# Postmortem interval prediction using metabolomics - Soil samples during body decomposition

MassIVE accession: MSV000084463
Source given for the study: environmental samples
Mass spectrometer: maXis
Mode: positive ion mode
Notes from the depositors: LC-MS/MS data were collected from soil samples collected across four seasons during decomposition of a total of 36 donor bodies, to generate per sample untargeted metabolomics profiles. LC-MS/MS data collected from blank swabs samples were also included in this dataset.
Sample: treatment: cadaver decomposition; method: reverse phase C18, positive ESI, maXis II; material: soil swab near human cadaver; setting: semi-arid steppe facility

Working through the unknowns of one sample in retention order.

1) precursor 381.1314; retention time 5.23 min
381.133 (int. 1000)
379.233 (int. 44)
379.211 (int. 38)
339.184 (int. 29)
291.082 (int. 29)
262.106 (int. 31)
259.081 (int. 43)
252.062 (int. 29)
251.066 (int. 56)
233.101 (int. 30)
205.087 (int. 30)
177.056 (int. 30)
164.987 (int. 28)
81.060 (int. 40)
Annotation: Best ion formula, uncertain: C20H22NaO6+. This ion alone may not settle the call.

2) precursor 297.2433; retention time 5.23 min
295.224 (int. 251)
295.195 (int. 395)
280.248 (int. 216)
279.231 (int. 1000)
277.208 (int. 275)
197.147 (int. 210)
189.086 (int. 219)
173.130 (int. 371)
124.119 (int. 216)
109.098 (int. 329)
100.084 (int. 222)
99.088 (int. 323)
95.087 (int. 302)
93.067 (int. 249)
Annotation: Best ion formula, uncertain: C18H33O3+. Some main peaks are unassigned, so the spectrum may be mixed.

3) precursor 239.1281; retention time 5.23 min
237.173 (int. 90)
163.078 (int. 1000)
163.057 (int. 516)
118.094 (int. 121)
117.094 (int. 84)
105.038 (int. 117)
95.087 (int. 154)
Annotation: Composition C13H19O4+; not identified further. This scan alone may not settle the call. Some main peaks are unassigned, so the spectrum may be mixed.

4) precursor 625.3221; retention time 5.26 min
623.288 (int. 836)
622.007 (int. 493)
459.730 (int. 457)
429.008 (int. 464)
353.207 (int. 429) C21H30NaO3+
338.111 (int. 993)
337.098 (int. 771)
318.142 (int. 521)
311.124 (int. 814)
305.222 (int. 529)
252.141 (int. 443)
233.085 (int. 757)
207.091 (int. 429)
203.141 (int. 1000)
Annotation: Best ion formula, uncertain: C30H50NaO12+.

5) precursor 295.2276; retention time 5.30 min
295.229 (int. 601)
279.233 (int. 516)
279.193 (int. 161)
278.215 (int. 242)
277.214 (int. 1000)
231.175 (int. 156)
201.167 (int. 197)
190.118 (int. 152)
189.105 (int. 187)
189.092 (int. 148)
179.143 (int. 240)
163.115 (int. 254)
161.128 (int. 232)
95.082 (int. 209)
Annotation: Best ion formula, uncertain: C18H31O3+.

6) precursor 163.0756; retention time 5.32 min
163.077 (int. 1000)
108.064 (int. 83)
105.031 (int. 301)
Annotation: Composition C10H11O2+; not identified further. This scan alone may not settle the call.

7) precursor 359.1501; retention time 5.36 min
343.144 (int. 88)
194.041 (int. 104)
179.072 (int. 437)
179.017 (int. 99)
175.101 (int. 92)
163.074 (int. 1000) C10H11O2+
163.043 (int. 177)
149.053 (int. 121)
131.048 (int. 114) C9H7O+
129.034 (int. 85) C9H5O+
121.030 (int. 160) C7H5O2+
113.052 (int. 95)
106.038 (int. 85)
105.033 (int. 272) C7H5O+
Annotation: C20H23O6+; most likely C20H22O6 as [M+H]+. No structure assigned. This scan alone may not settle the call. (p = 0.76)

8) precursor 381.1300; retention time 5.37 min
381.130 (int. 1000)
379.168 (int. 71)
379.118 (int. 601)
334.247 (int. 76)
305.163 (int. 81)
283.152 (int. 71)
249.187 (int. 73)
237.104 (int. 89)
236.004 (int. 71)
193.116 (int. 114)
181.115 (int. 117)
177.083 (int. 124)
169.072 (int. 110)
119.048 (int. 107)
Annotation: Best ion formula, uncertain: C20H22NaO6+. This ion alone may not settle the call.

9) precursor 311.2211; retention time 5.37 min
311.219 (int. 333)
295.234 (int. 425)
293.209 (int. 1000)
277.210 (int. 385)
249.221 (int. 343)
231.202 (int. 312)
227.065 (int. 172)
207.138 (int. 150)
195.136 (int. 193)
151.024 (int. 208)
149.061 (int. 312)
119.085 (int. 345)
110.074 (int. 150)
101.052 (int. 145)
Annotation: Best ion formula, uncertain: C18H31O4+.

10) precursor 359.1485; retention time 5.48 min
357.252 (int. 52)
164.073 (int. 47)
163.079 (int. 150)
150.061 (int. 56)
149.061 (int. 1000) C9H9O2+ (*CCOC(=O)c1ccccc1)
105.031 (int. 122)
Annotation: Likely Triethylene glycol dibenzoate, O=C(OCCOCCOCCOC(=O)c1ccccc1)c1ccccc1 (C20H22O6, [M+H]+). This scan alone may not settle the call. (p = 0.77).
Chance of each structure for C20H22O6 [M+H]+: Triethylene glycol dibenzoate, O=C(OCCOCCOCCOC(=O)c1ccccc1)c1ccccc1 (0.77) | other (0.23)

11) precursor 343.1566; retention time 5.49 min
343.153 (int. 68) C20H23O5+ (precursor)
341.192 (int. 82)
282.992 (int. 43)
249.229 (int. 58)
164.075 (int. 110)
163.076 (int. 1000) C10H11O2+
155.105 (int. 46) C9H15O2+
149.058 (int. 97) C9H9O2+
105.036 (int. 193)
Annotation: [M+H]+ of C20H22O5; a weak lead is Di(propylene glycol) dibenzoate, CC(COCC(C)OC(=O)c1ccccc1)OC(=O)c1ccccc1 or something close to it. This scan alone may not settle the call. (p = 0.68).
Chance of each structure for C20H22O5 [M+H]+: Di(propylene glycol) dibenzoate, CC(COCC(C)OC(=O)c1ccccc1)OC(=O)c1ccccc1 (0.35) | 2-(2-benzoyloxypropoxy)propyl benzoate, CC(COC(=O)c1ccccc1)OCC(C)OC(=O)c1ccccc1 (0.05) | 3-(3-benzoyloxypropoxy)propyl benzoate, O=C(OCCCOCCCOC(=O)c1ccccc1)c1ccccc1 (0.04) | other (0.56)

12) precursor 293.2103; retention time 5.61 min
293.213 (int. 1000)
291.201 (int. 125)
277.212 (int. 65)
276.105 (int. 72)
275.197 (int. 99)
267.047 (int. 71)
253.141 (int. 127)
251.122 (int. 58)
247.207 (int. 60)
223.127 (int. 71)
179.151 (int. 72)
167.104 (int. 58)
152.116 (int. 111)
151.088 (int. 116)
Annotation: Best ion formula, uncertain: C18H29O3+. This scan alone may not settle the call.

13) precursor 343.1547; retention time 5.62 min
326.210 (int. 42)
307.208 (int. 56)
287.190 (int. 45)
285.068 (int. 41)
279.240 (int. 41)
279.220 (int. 56)
265.246 (int. 43)
231.111 (int. 56)
191.187 (int. 48)
175.096 (int. 132) C8H15O4+
164.079 (int. 241)
163.077 (int. 1000) C10H11O2+
154.085 (int. 69)
105.032 (int. 164) C7H5O+
Annotation: Tentatively Di(propylene glycol) dibenzoate, CC(COCC(C)OC(=O)c1ccccc1)OC(=O)c1ccccc1 (C20H22O5, [M+H]+). (p = 0.52).
Chance of each structure for C20H22O5 [M+H]+: Di(propylene glycol) dibenzoate, CC(COCC(C)OC(=O)c1ccccc1)OC(=O)c1ccccc1 (0.52) | 2-(2-benzoyloxypropoxy)propyl benzoate, CC(COC(=O)c1ccccc1)OCC(C)OC(=O)c1ccccc1 (0.04) | other (0.44)

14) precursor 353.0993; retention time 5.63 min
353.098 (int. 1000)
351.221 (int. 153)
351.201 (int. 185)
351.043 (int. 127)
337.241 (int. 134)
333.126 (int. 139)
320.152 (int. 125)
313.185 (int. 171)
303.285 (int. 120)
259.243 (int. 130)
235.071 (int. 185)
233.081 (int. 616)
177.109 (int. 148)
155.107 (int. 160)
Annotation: Best ion formula, uncertain: C18H18NaO6+. This scan alone may not settle the call.

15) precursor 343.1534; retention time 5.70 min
325.205 (int. 59)
321.151 (int. 73)
285.196 (int. 58)
235.186 (int. 68)
207.117 (int. 66) C16H15+
177.097 (int. 224)
173.092 (int. 65)
164.062 (int. 57)
163.075 (int. 1000) C10H11O2+
162.980 (int. 52)
151.112 (int. 67) C10H15O+
149.057 (int. 53)
106.042 (int. 64)
105.031 (int. 222)
Annotation: [M+H]+ of C20H22O5; probably Di(propylene glycol) dibenzoate, CC(COCC(C)OC(=O)c1ccccc1)OC(=O)c1ccccc1 or a near isomer. (p = 0.75).
Chance of each structure for C20H22O5 [M+H]+: Di(propylene glycol) dibenzoate, CC(COCC(C)OC(=O)c1ccccc1)OC(=O)c1ccccc1 (0.43) | 2-(2-benzoyloxypropoxy)propyl benzoate, CC(COC(=O)c1ccccc1)OCC(C)OC(=O)c1ccccc1 (0.07) | 3-(3-benzoyloxypropoxy)propyl benzoate, O=C(OCCCOCCCOC(=O)c1ccccc1)c1ccccc1 (0.06) | other (0.44)

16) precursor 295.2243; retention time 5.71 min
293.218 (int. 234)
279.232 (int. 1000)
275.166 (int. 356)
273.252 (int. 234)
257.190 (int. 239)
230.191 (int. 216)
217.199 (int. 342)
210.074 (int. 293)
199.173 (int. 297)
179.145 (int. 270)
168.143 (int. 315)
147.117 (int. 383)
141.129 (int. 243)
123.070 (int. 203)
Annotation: Fragments with one fitting formula: 147.117 C11H15+, 141.129 C9H17O+.

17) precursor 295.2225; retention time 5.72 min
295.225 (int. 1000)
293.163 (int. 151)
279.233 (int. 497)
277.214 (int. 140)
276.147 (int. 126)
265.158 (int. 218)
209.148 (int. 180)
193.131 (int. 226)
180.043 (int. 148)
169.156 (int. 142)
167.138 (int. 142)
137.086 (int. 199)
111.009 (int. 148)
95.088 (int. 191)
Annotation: Best ion formula, uncertain: C18H31O3+. This scan alone may not settle the call. Some main peaks are unassigned, so the spectrum may be mixed.

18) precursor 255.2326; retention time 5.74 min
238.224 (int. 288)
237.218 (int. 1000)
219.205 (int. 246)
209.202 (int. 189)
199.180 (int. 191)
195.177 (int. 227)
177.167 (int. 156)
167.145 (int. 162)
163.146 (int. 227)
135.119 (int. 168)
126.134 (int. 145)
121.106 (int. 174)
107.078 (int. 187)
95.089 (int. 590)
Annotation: Fragments with one fitting formula: 167.145 C11H19O+.

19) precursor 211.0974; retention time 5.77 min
211.100 (int. 426)
202.072 (int. 43)
149.059 (int. 1000) C9H9O2+ (*CCOC(=O)c1ccccc1)
105.036 (int. 257)
Annotation: Likely 2-(2-Hydroxyethoxy)ethyl benzoate, O=C(OCCOCCO)c1ccccc1 (C11H14O4, [M+H]+). (p = 0.71).
Chance of each structure for C11H14O4 [M+H]+: 2-(2-Hydroxyethoxy)ethyl benzoate, O=C(OCCOCCO)c1ccccc1 (0.71) | other (0.29)

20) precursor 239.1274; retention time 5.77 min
223.058 (int. 133)
221.119 (int. 109) C13H17O3+ loss of H2O
178.131 (int. 133)
165.130 (int. 76)
164.079 (int. 167)
163.077 (int. 1000) C10H11O2+ loss of C3H8O2
163.019 (int. 87)
137.097 (int. 78) C9H13O+
126.060 (int. 91)
105.036 (int. 306)
95.078 (int. 89)
Annotation: C13H19O4+; most likely C13H18O4 as [M+H]+. No structure assigned. Class: Benzene and substituted derivatives. This scan alone may not settle the call. (p = 0.93).
Chance of each structure for C13H18O4 [M+H]+: 1-(2-hydroxypropoxy)propan-2-yl benzoate, CC(O)COCC(C)OC(=O)c1ccccc1 (0.17) | 1-(1-hydroxypropan-2-yloxy)propan-2-yl benzoate, CC(CO)OCC(C)OC(=O)c1ccccc1 (0.08) | 2-(2-hydroxypropoxy)propyl benzoate, CC(O)COC(C)COC(=O)c1ccccc1 (0.08) | 3-(3-hydroxypropoxy)propyl benzoate, O=C(OCCCOCCCO)c1ccccc1 (0.05) | 2-(1-hydroxypropan-2-yloxy)propyl benzoate, CC(CO)OC(C)COC(=O)c1ccccc1 (0.04) | other (0.58)

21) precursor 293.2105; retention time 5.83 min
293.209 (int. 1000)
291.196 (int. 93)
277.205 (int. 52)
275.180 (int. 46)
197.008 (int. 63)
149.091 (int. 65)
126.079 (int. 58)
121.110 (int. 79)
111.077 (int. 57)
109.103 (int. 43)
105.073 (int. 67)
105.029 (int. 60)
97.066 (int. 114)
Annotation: Composition C18H29O3+; not identified further. This scan alone may not settle the call.

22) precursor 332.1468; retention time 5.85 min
332.147 (int. 92) C18H22NO5+ (precursor)
177.088 (int. 50)
150.066 (int. 60)
149.060 (int. 1000) C9H9O2+
105.035 (int. 44)
Annotation: Composition C18H22NO5+; not identified further. This scan alone may not settle the call. (p = 0.96).
Chance of each structure for C18H18O5 [M+NH4]+: Diethylene glycol dibenzoate, O=C(OCCOCCOC(=O)c1ccccc1)c1ccccc1 (0.30) | other (0.70)

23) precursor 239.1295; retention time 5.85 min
223.176 (int. 44)
221.151 (int. 120)
210.960 (int. 76)
165.124 (int. 74)
164.082 (int. 379)
164.057 (int. 130)
163.077 (int. 1000) C10H11O2+ loss of C3H8O2
163.023 (int. 109)
129.092 (int. 141) C7H13O2+
121.105 (int. 170)
117.092 (int. 105) C6H13O2+
106.028 (int. 93)
105.036 (int. 84)
96.090 (int. 114)
Annotation: C13H19O4+; most likely C13H18O4 as [M+H]+. No structure assigned. Class: Benzene and substituted derivatives. This scan alone may not settle the call. (p = 0.91).
Chance of each structure for C13H18O4 [M+H]+: 1-(2-hydroxypropoxy)propan-2-yl benzoate, CC(O)COCC(C)OC(=O)c1ccccc1 (0.30) | 3-(3-hydroxypropoxy)propyl benzoate, O=C(OCCCOCCCO)c1ccccc1 (0.11) | 2-(2-hydroxypropoxy)propyl benzoate, CC(O)COC(C)COC(=O)c1ccccc1 (0.05) | 1-(1-hydroxypropan-2-yloxy)propan-2-yl benzoate, CC(CO)OCC(C)OC(=O)c1ccccc1 (0.05) | 2-(1-hydroxypropan-2-yloxy)propyl benzoate, CC(CO)OC(C)COC(=O)c1ccccc1 (0.03) | other (0.46)

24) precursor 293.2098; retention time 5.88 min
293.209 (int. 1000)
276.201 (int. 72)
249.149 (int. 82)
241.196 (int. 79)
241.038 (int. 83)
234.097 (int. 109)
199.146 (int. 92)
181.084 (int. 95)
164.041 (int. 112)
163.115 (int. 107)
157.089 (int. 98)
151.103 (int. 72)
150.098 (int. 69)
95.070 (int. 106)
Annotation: Best ion formula, uncertain: C18H29O3+. This scan alone may not settle the call.

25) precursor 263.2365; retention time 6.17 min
263.237 (int. 1000) C18H31O+ (precursor)
259.121 (int. 100)
246.233 (int. 92)
245.229 (int. 418) C18H29+ loss of H2O
235.203 (int. 98) C16H27O+ loss of C2H4
204.188 (int. 77)
193.196 (int. 78) C14H25+ loss of C4H6O
193.119 (int. 94)
175.148 (int. 95) C13H19+ loss of C5H12O
163.133 (int. 88)
137.132 (int. 63) C10H17+
135.111 (int. 74)
135.093 (int. 65)
96.091 (int. 101)
Annotation: Best ion formula, uncertain: C18H31O+. This scan alone may not settle the call. (p = 0.87)

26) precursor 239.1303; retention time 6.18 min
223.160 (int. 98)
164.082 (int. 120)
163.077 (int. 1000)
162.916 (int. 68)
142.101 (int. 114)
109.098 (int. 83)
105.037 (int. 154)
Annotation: Candidate ion formulas, none certain: C10H23O4S+ 0.27.

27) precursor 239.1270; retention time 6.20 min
165.089 (int. 69)
164.089 (int. 108)
164.054 (int. 106)
163.076 (int. 1000) C10H11O2+ loss of C3H8O2
117.087 (int. 89)
113.097 (int. 81) C7H13O+
109.104 (int. 136)
Annotation: C13H19O4+; most likely C13H18O4 as [M+H]+. No structure assigned. This scan alone may not settle the call. (p = 0.82).
Chance of each structure for C13H18O4 [M+H]+: 3-(3-hydroxypropoxy)propyl benzoate, O=C(OCCCOCCCO)c1ccccc1 (0.14) | 1-(2-hydroxypropoxy)propan-2-yl benzoate, CC(O)COCC(C)OC(=O)c1ccccc1 (0.07) | 1-(1-hydroxypropan-2-yloxy)propan-2-yl benzoate, CC(CO)OCC(C)OC(=O)c1ccccc1 (0.05) | 2-(2-hydroxypropoxy)propyl benzoate, CC(O)COC(C)COC(=O)c1ccccc1 (0.05) | other (0.69)

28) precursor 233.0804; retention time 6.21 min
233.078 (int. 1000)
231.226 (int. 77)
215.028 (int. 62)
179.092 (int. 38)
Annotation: Composition C11H14NaO4+; not identified further. This ion alone may not settle the call.

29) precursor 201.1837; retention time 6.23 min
201.186 (int. 1000) C12H25O2+ (precursor)
195.073 (int. 38)
182.155 (int. 25)
160.144 (int. 25)
139.149 (int. 42) C10H19+ loss of C2H6O2
135.091 (int. 25)
131.105 (int. 32) C7H15O2+ loss of C5H10
117.090 (int. 38) C6H13O2+ loss of C6H12
115.071 (int. 26)
109.102 (int. 25) C8H13+ loss of C4H12O2
107.090 (int. 30)
103.075 (int. 212) C5H11O2+ loss of C7H14
95.084 (int. 56) C7H11+
89.061 (int. 120)
Annotation: C12H25O2+; most likely C12H24O2 as [M+H]+. No structure assigned. (p = 0.87).
Chance of each structure for C12H24O2 [M+H]+: Dodecanoic acid, CCCCCCCCCCCC(=O)O (0.30) | Decyl acetate, CCCCCCCCCCOC(C)=O (0.17) | Methyl undecanoate, CCCCCCCCCCC(=O)OC (0.10) | other (0.43)
